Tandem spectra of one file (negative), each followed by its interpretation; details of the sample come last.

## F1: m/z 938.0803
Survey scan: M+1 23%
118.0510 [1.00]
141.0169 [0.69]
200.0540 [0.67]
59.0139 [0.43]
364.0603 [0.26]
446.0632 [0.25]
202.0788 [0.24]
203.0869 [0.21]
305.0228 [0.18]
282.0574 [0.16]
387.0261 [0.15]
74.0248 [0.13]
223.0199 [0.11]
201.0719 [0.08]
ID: Low-mass fragments fit 118.0510 C4H8NO3-, 74.0248 C2H4NO2-, 59.0139 C2H3O2-. Eluted at 4.2 min. CE 40.

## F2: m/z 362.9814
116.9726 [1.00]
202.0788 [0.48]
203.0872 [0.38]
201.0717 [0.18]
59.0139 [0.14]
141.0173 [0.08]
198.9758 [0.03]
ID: Probably not a sample metabolite as such: salt cluster ion, C8H12O8ClNa4-. Confidence 0.79. Eluted at 4.2 min. CE 40.

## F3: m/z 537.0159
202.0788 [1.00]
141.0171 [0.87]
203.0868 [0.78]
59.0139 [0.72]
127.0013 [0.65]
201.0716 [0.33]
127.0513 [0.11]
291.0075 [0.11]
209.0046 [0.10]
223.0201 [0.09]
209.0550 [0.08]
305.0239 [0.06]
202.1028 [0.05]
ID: Low-mass fragments fit 127.0513 C5H7N2O2-, 59.0139 C2H3O2-. Eluted at 4.2 min. CE 40.

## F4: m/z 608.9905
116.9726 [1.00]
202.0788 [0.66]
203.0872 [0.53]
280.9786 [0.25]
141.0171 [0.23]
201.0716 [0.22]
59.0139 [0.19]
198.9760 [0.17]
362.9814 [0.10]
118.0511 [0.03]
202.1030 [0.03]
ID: Probably not a sample metabolite as such: salt cluster ion, C14H21O14ClNa7-. Confidence 0.83. Eluted at 4.2 min. CE 40.

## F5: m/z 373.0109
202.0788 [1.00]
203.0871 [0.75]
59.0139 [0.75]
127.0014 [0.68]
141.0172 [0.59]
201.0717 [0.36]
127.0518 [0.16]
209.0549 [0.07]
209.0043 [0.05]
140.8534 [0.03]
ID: Low-mass fragments fit 127.0518 C5H7N2O2-, 59.0139 C2H3O2-. Eluted at 4.2 min. CE 40.

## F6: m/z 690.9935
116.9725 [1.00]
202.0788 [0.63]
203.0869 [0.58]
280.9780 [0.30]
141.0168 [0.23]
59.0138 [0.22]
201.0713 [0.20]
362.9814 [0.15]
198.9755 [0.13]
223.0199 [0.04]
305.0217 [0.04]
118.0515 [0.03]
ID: Probably not a sample metabolite as such: salt cluster ion, C16H24O16ClNa8-. Confidence 0.75. Eluted at 4.2 min. CE 40.

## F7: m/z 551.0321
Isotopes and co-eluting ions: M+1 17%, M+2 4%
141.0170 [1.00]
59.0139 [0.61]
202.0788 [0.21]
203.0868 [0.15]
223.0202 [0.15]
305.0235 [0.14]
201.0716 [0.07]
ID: Probably not a sample metabolite as such: salt cluster ion, C14H21O14Na6-. Confidence 0.94. Eluted at 4.3 min. CE 40.

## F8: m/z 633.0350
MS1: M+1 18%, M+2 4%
141.0171 [1.00] C4H6NaO4-
59.0139 [0.62] C2H3O2-
305.0234 [0.21]
202.0788 [0.18]
223.0202 [0.16]
203.0870 [0.14]
201.0716 [0.05]
387.0255 [0.05]
ID: Best ion formula, uncertain: C16H24N2NaO19P2-. This ion alone may not settle the call. Confidence 0.71. Eluted at 4.3 min. CE 40.

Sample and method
Mass spectrometer: Thermo Orbitrap Exploris 120
Run type: pooled QC
This injection: chromatography: HILIC; Atlantis Premier BEH Z-HILIC Column (2.1 × 100 mm, 1.7 μm); material: Tumor cells
Dataset: Metabolic Flux Analysis of Glycolysis and the Pentose Phosphate Pathway Using U-¹³C-Glucose Stable Isotope Tracing in Wild-type and sgTIGAR HT-29 Cl.16E Cells
Accession: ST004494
